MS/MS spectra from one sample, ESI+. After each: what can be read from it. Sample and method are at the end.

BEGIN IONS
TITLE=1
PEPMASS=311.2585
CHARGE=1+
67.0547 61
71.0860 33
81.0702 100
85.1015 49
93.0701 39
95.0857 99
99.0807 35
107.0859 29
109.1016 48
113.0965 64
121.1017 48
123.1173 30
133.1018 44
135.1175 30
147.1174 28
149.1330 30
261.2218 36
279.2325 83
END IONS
Neutral losses: CH4O to 279.2325. A weak lead: FA 18:2;O methyl ester, C19H34O3, [M+H]+. tR 4.6 min.

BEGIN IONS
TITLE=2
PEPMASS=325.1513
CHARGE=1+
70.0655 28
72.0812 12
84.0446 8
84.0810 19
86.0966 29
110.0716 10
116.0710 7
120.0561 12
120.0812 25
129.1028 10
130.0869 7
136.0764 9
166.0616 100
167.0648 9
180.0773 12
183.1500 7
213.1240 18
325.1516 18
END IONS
Fragment formulas: 166.0616 C7H8N3O2+, 120.0812 C8H10N+, 86.0966 C5H12N+, 70.0655 C4H8N+. Best ion formula, uncertain: C14H21N4O5+. Likely class: Carboxylic acids and derivatives. tR 0.9 min.

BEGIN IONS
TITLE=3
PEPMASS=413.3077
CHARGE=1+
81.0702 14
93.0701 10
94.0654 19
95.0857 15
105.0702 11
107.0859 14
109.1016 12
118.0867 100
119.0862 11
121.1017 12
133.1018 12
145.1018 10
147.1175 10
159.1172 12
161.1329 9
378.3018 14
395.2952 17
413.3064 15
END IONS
The ion is C27H41O3+. May be an in-source fragment. tR 4.2 min.

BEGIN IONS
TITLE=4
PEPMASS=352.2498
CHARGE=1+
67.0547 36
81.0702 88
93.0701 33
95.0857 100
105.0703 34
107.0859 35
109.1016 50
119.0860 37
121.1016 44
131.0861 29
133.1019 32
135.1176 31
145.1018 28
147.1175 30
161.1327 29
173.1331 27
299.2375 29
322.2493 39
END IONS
Assigned ions: 109.1016 C8H13+, 95.0857 C7H11+, 81.0702 C6H9+. Best ion formula, uncertain: C20H34NO4+. tR 4.6 min.

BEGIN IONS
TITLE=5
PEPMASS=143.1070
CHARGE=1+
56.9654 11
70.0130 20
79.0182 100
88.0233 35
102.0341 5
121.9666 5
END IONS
Best ion formula, uncertain: C8H15O2+. The call may need more than this one scan. Much of the strong signal is not assigned to this ion. tR 3.6 min.

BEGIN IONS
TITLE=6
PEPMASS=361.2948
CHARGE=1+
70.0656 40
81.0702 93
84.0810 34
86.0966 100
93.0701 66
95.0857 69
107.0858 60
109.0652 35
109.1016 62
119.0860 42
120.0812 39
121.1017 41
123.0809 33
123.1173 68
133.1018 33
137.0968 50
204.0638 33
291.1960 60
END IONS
Small ions: 95.0857 C7H11+, 86.0966 C5H12N+, 81.0702 C6H9+. Possible markers: 86.0966 (leucine or isoleucine immonium). tR 2.8 min.

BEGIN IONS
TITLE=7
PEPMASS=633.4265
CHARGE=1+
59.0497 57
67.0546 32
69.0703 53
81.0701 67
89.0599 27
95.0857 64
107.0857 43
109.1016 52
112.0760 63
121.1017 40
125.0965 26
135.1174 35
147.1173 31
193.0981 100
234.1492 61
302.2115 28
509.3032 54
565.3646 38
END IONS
Neutral losses: C5H8 to 565.3646. Small ions: 112.0760 C6H10NO+, 95.0857 C7H11+, 81.0701 C6H9+. Formula candidates: C39H57N2O5+ (100% of fragment height). tR 5.7 min.

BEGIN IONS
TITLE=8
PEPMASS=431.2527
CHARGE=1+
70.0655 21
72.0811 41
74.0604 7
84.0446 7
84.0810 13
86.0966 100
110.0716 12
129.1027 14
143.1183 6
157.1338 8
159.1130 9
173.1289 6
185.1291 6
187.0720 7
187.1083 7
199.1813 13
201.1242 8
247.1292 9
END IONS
Fragment formulas: 129.1027 C6H13N2O+, 86.0966 C5H12N+, 72.0811 C4H10N+, 70.0655 C4H8N+. Ion C19H35N4O7+, likely [M+H]+ of C19H34N4O7; structure open. tR 1.5 min.

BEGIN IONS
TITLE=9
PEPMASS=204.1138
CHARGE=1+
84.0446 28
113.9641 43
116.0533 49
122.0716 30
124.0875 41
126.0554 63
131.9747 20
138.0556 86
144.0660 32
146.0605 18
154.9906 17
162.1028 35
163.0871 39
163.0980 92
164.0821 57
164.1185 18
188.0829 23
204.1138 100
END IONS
Neutral losses: C2H2O to 162.1028. Best ion formula, uncertain: C11H14N3O+. The call may need more than this one scan. tR 6.5 min.

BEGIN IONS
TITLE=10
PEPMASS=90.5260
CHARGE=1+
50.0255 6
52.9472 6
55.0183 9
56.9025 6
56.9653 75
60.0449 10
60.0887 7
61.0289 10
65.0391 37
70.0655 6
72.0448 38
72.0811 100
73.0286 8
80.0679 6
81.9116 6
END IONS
Not annotated. tR 2.8 min.

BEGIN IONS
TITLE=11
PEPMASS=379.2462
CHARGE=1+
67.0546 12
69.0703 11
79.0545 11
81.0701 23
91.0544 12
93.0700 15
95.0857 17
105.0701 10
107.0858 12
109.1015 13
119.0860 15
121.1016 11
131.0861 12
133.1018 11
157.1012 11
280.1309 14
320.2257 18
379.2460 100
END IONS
Best ion formula, uncertain: C20H36NaO5+. Another ion of the same compound would help confirm this. tR 4.8 min.

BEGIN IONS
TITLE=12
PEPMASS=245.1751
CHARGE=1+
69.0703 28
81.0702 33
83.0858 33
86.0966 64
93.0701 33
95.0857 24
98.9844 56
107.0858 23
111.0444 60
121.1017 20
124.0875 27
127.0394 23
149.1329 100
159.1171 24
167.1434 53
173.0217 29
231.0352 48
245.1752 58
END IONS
Small ions: 167.1434 C11H19O+, 86.0966 C5H12N+, 83.0858 C6H11+. Possible markers: 86.0966 (leucine or isoleucine immonium). tR 4.8 min.

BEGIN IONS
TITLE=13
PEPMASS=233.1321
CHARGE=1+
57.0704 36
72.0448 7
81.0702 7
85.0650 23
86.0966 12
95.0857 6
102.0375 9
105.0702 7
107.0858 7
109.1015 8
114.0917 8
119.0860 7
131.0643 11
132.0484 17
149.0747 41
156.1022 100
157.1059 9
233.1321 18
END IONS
Ion C10H21N2O2S+, likely [M+H]+ of C10H20N2O2S; structure open. Likely class: Carboxylic acids and derivatives. A better scan would help confirm this. tR 3.1 min.
Ranked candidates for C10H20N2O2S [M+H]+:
- CCC(C)C(=O)NCCC(=O)NCCS (in silico), p=0.14
- something else, p=0.86

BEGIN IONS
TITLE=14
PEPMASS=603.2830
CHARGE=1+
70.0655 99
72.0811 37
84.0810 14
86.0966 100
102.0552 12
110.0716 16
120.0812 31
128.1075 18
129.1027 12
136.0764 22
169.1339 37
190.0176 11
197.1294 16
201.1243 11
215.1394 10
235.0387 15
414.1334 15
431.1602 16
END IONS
Small ions: 86.0966 C5H12N+, 72.0811 C4H10N+, 70.0655 C4H8N+. Possible markers: 86.0966 (leucine or isoleucine immonium), 70.0655 (proline immonium). tR 2.9 min.

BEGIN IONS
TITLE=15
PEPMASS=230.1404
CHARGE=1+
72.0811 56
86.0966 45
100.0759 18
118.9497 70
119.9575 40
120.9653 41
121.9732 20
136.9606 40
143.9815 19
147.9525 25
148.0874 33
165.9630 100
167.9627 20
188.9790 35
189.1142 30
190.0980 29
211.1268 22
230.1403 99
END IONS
Best ion formula, uncertain: C12H16N5+. The call may need more than this one scan. Much of the strong signal is not assigned to this ion. tR 6.2 min.

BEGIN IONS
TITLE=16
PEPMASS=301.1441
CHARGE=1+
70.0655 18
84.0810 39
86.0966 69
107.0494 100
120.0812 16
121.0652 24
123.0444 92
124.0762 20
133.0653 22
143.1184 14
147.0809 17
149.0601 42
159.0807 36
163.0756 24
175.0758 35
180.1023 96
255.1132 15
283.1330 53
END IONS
Neutral losses: H2O to 283.1330. Small ions: 123.0444 C7H7O2+, 107.0494 C7H7O+, 86.0966 C5H12N+. Possible markers: 86.0966 (leucine or isoleucine immonium). tR 2.6 min.

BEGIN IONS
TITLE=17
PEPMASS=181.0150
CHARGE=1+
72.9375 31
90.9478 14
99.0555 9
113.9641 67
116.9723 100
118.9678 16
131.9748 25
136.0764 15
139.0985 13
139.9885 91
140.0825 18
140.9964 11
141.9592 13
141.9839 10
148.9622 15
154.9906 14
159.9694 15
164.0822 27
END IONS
Likely inorganic or metal-containing ion. tR 6.0 min.

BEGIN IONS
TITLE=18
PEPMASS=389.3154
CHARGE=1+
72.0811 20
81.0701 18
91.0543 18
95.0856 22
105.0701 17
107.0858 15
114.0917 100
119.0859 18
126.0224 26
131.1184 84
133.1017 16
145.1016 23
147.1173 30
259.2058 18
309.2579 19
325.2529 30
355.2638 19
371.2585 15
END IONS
Small ions: 147.1173 C11H15+, 131.1184 C6H15N2O+, 114.0917 C6H12NO+. Formula candidates: C24H41N2O2+ (86% of fragment height). tR 4.8 min.

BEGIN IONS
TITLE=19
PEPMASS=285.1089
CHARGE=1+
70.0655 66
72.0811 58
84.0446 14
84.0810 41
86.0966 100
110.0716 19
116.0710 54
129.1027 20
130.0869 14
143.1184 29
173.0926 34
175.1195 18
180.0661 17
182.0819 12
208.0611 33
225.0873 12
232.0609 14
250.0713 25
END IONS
Neutral losses: H2O + NH3 to 250.0713, C2H4O2 to 225.0873. Best ion formula, uncertain: C12H17N2O6+. Another ion of the same compound would help confirm this. tR 0.7 min.

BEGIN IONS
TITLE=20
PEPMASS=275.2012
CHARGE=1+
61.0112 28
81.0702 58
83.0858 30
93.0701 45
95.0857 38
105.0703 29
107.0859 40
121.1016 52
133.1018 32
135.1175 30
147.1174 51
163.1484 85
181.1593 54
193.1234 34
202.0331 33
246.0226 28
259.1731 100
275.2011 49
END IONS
The ion is C18H27O2+. tR 4.1 min.

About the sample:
Organism or sample type: Mus musculus
MS platform: Q-Exactive
Study design: Apoe knockout mice were fed a high fat high cholesterol or regular chow diet and exposed to intermittent hypoxia and hypercapnia or room air for 10 weeks. Fecal metabolomes were profiled longitudinally by LC-MS/MS to see how diet and gas exposure change the gut metabolome.
Sample: material: feces; genotype: Apoe knockout
Title: ApoEKO IHC mousegut
Repository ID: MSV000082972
